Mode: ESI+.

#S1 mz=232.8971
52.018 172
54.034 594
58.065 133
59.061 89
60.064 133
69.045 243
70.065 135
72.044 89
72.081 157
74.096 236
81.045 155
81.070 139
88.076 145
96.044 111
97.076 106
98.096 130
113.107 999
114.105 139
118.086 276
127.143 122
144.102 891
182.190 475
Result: Not annotated.

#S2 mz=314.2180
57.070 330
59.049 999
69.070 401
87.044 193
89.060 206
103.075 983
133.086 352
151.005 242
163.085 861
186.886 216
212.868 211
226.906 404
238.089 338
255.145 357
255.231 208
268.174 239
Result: [M+NH4]+ of C13H28O7; best candidate, uncertain: hexaethylene glycol monomethyl ether, COCCOCCOCCOCCOCCOCCO.
Peak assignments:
- m/z 57.070 C4H9+
- m/z 59.049 C3H7O+
- m/z 69.070 C5H9+
- m/z 87.044 C4H7O2+
- m/z 89.060 C4H9O2+
- m/z 103.075 C5H11O2+
- m/z 133.086 C6H13O3+
Structure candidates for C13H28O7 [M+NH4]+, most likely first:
- 56% hexaethylene glycol monomethyl ether, COCCOCCOCCOCCOCCOCCO
- 44% not listed

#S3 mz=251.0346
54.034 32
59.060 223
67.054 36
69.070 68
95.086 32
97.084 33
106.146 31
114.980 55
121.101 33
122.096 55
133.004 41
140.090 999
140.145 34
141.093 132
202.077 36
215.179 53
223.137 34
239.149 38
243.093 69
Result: Low-mass fragments fit 69.070 C5H9+, 59.060 C2H7N2+.
